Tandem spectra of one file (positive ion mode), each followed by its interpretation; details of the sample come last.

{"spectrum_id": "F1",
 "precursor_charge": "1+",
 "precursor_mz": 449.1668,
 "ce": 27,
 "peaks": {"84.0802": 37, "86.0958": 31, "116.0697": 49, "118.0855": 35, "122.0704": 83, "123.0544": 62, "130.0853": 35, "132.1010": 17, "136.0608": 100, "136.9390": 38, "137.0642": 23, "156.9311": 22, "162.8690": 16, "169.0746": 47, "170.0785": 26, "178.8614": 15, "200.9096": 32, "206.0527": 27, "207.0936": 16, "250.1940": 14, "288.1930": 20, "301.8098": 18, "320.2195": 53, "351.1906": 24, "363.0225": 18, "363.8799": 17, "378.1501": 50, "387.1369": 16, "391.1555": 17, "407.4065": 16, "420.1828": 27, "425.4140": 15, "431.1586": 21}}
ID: Fragments with one fitting formula: 132.1010 C6H14NO2+, 122.0704 C6H8N3+, 118.0855 C5H12NO2+, 116.0697 C5H10NO2+, 86.0958 C5H12N+, 84.0802 C5H10N+. Often a marker: 86.0958 (leucine or isoleucine immonium), 84.0802 (lysine or pipecolate immonium); isomers are possible. Retention time: 44 s.

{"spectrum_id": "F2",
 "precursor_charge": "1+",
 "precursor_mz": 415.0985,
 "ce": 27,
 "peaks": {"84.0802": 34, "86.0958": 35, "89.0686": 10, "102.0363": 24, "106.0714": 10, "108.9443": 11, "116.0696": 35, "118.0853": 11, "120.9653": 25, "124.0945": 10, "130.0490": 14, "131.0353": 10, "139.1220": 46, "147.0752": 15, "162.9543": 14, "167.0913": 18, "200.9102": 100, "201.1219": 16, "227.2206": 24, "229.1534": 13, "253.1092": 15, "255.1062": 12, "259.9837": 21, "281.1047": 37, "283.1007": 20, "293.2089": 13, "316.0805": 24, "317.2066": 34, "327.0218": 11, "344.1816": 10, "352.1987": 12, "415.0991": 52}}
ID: Fragments with one fitting formula: 147.0752 C5H11N2O3+, 139.1220 C8H15N2+, 130.0490 C5H8NO3+, 118.0853 C5H12NO2+, 116.0696 C5H10NO2+, 86.0958 C5H12N+, 84.0802 C5H10N+. Often a marker: 86.0958 (leucine or isoleucine immonium), 84.0802 (lysine or pipecolate immonium); isomers are possible. The spectrum may be mixed. Retention time: 45 s.

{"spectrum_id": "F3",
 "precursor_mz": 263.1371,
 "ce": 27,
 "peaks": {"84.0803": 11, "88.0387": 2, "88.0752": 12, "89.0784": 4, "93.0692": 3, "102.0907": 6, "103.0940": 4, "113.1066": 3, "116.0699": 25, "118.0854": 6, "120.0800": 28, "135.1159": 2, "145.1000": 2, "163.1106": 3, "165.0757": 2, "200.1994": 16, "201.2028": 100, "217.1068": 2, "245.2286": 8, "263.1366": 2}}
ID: Fragments with one fitting formula: 120.0800 C8H10N+, 118.0854 C5H12NO2+, 116.0699 C5H10NO2+, 102.0907 C5H12NO+, 88.0752 C4H10NO+, 84.0803 C5H10N+. Often a marker: 120.0800 (phenylalanine immonium); isomers are possible. The spectrum may be mixed. Retention time: 46 s.

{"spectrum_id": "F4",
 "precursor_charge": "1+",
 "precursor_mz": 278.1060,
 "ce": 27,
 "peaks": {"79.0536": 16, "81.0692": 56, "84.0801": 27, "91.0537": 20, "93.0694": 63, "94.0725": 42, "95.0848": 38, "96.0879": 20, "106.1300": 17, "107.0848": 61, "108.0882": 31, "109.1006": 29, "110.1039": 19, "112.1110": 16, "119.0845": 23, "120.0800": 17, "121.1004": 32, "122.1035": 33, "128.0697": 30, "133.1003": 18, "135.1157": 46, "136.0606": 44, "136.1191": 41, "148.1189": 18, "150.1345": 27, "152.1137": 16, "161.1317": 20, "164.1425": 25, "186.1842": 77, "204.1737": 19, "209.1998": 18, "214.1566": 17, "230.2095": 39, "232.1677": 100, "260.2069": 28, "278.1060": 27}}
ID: Fragments with one fitting formula: 161.1317 C12H17+, 135.1157 C10H15+, 133.1003 C10H13+, 128.0697 C6H10NO2+, 121.1004 C9H13+, 120.0800 C8H10N+, 119.0845 C9H11+, 112.1110 C7H14N+, 109.1006 C8H13+, 107.0848 C8H11+, 95.0848 C7H11+, 93.0694 C7H9+, 91.0537 C7H7+, 84.0801 C5H10N+, 81.0692 C6H9+, 79.0536 C6H7+. Often a marker: 120.0800 (phenylalanine immonium), 91.0537 (benzyl or tropylium), 84.0801 (lysine or pipecolate immonium); isomers are possible. The spectrum may be mixed. Retention time: 47 s.

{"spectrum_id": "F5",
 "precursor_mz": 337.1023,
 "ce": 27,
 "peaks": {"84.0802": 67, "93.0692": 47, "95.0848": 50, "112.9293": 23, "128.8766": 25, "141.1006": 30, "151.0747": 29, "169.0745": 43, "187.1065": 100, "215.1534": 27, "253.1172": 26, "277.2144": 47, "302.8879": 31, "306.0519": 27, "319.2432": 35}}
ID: Candidate ion formulas, none certain: C15H17N2O7+ 0.38. Fragments with one fitting formula: 95.0848 C7H11+, 93.0692 C7H9+, 84.0802 C5H10N+. Often a marker: 84.0802 (lysine or pipecolate immonium); isomers are possible. Retention time: 48 s.

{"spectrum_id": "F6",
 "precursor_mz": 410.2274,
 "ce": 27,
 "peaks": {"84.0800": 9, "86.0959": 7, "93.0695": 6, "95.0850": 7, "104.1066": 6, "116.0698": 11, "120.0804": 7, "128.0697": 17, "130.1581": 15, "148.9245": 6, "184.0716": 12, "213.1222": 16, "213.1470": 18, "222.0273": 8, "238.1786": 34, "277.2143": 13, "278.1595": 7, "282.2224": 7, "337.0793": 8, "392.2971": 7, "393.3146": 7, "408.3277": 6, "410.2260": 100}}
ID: Fragments with one fitting formula: 130.1581 C8H20N+, 120.0804 C8H10N+, 116.0698 C5H10NO2+, 104.1066 C5H14NO+, 95.0850 C7H11+, 93.0695 C7H9+, 86.0959 C5H12N+, 84.0800 C5H10N+. Often a marker: 120.0804 (phenylalanine immonium), 104.1066 (choline), 84.0800 (lysine or pipecolate immonium); isomers are possible. Retention time: 49 s.

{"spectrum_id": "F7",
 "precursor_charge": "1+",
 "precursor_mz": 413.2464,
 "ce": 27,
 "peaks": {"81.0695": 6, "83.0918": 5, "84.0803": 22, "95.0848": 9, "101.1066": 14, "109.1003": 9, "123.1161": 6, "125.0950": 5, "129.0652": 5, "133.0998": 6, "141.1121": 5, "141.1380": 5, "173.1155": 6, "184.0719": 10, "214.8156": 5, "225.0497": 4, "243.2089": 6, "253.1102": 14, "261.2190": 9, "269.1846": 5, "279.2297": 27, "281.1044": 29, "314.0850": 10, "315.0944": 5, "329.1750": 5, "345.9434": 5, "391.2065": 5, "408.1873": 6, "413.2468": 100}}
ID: Fragments with one fitting formula: 141.1380 C8H17N2+, 141.1121 C6H13N4+, 133.0998 C10H13+, 129.0652 C5H9N2O2+, 123.1161 C9H15+, 109.1003 C8H13+, 101.1066 C5H13N2+, 95.0848 C7H11+, 84.0803 C5H10N+, 81.0695 C6H9+. Often a marker: 84.0803 (lysine or pipecolate immonium); isomers are possible. Retention time: 49 s.

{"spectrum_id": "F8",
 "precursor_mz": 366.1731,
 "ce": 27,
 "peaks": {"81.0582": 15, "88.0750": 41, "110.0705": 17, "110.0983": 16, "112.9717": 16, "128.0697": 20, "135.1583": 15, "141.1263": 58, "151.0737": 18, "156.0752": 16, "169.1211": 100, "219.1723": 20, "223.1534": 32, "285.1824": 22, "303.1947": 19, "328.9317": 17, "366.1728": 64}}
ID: Fragments with one fitting formula: 156.0752 C6H10N3O2+, 110.0705 C5H8N3+, 88.0750 C4H10NO+. Often a marker: 110.0705 (histidine immonium); isomers are possible. Retention time: 51 s.

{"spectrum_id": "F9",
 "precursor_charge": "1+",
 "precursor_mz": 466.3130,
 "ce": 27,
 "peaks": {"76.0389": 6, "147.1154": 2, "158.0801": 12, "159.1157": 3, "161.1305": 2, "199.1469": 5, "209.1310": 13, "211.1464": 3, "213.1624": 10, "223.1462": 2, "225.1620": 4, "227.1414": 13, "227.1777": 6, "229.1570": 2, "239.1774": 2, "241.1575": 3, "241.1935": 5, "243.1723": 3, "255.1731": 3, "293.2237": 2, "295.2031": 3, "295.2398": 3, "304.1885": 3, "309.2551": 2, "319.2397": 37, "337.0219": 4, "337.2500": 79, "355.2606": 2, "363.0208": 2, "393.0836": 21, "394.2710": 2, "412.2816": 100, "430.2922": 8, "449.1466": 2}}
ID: [M+H]+ of C26H43NO6, probably glycocholic acid, CC(CCC(=O)NCC(=O)O)C1CCC2C3C(O)CC4CC(O)CCC4(C)C3CC(O)C12C. Confidence 0.72. Retention time: 55 s.
Possible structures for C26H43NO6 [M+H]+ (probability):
  glycocholic acid, CC(CCC(=O)NCC(=O)O)C1CCC2C3C(O)CC4CC(O)CCC4(C)C3CC(O)C12C (72%)
  CC(CCC(=O)NCC(=O)O)C1CCC2C3(O)CCC4CC(O)CCC4(C)C3CC(O)C12C (6%)
  something else (22%)
Peak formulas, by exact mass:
  430.2922 = C26H40NO4+ (2 H2O lost)
  412.2816 = C26H38NO3+ (3 H2O lost)
  337.2500 = C24H33O+ (C2H11NO5 lost)
  319.2397 = C24H31+ (C2H13NO6 lost)
  241.1935 = C18H25+
  227.1777 = C17H23+
  227.1414 = C16H19O+
  213.1624 = C16H21+
  209.1310 = C16H17+
  199.1469 = C15H19+
  158.0801 = C7H12NO3+
  76.0389 = C2H6NO2+

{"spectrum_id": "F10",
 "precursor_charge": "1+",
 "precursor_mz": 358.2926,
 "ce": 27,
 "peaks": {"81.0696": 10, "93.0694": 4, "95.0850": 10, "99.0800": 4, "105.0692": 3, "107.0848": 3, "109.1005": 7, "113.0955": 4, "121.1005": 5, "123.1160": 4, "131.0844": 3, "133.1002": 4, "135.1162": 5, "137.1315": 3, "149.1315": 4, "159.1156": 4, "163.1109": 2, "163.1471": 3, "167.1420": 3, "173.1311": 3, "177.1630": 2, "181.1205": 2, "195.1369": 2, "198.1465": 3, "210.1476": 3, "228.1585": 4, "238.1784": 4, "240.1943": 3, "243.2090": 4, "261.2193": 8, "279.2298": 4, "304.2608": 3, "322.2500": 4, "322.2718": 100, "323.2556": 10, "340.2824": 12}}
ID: Fragments with one fitting formula: 109.1005 C8H13+, 95.0850 C7H11+, 81.0696 C6H9+. Retention time: 64 s.

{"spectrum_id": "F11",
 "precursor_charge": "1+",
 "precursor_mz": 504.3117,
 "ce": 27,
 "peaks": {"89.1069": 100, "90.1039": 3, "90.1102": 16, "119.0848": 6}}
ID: Fragments with one fitting formula: 119.0848 C9H11+, 89.1069 C4H13N2+. Retention time: 65 s.

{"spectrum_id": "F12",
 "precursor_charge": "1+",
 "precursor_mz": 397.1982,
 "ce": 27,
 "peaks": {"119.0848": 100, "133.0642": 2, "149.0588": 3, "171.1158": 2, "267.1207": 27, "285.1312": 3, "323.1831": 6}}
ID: Candidate ion formulas, none certain: C17H34O8P+ 0.69; C19H29N2O7+ 0.24. The first would be C17H33O8P as [M+H]+. If C17H34O8P+: fragments: 267.1207 C14H19O5+, 119.0848 C9H11+. Retention time: 66 s.

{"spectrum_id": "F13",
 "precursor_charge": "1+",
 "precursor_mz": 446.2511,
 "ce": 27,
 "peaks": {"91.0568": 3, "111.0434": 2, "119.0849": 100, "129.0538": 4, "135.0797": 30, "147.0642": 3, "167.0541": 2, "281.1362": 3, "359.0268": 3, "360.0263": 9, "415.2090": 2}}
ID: C25H36NO6+; most likely C25H32O6 as [M+NH4]+. No structure assigned. Confidence 0.89. Retention time: 71 s.
Possible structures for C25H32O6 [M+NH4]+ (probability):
  Cc1ccc(C2OC(C(O)CO)C3OC(c4ccc(C)c(C)c4)OC(C)C3O2)cc1C (13%)
  Cc1ccc(C2OC3COC(c4ccc(C(C)C)cc4)OC3C(C(O)CO)O2)cc1C (9%)
  Cc1ccc(C2OCC3OC(c4ccc(C(C)C)cc4)OC(C(O)CO)C3O2)cc1C (5%)
  something else (73%)
Peak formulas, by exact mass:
  135.0797 = C9H11O+
  119.0849 = C9H11+

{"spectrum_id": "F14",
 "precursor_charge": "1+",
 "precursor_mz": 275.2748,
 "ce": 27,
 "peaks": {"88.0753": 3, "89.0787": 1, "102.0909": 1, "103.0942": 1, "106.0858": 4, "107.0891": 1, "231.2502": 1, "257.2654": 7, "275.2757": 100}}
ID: Unknown. Retention time: 72 s.

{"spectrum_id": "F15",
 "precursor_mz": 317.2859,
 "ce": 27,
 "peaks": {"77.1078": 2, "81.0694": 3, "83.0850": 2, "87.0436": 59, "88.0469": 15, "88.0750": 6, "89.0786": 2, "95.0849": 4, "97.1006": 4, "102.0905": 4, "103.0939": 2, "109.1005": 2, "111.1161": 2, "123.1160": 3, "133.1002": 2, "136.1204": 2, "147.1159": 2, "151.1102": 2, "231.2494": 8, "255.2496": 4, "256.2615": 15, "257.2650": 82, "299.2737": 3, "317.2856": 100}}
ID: Fragments with one fitting formula: 95.0849 C7H11+, 88.0750 C4H10NO+, 87.0436 C4H7O2+. Retention time: 77 s.

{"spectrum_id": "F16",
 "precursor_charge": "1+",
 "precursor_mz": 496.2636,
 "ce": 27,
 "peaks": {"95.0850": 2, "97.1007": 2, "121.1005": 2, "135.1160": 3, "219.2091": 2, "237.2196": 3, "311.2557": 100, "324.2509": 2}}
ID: Candidate ion formulas, none certain: C24H38N3O8+ 0.10. Retention time: 89 s.

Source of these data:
Sample origin: Helicoverpa armigera
Instrument: Thermo Fusion Tribrid Orbitrap
Study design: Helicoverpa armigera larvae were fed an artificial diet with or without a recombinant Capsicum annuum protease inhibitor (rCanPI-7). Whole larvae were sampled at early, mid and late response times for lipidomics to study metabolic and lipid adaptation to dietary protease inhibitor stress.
Sample metadata: time: late response (48 h); treatment: artificial diet (control); medium: artificial diet; material: whole larvae; method: positive mode
Study: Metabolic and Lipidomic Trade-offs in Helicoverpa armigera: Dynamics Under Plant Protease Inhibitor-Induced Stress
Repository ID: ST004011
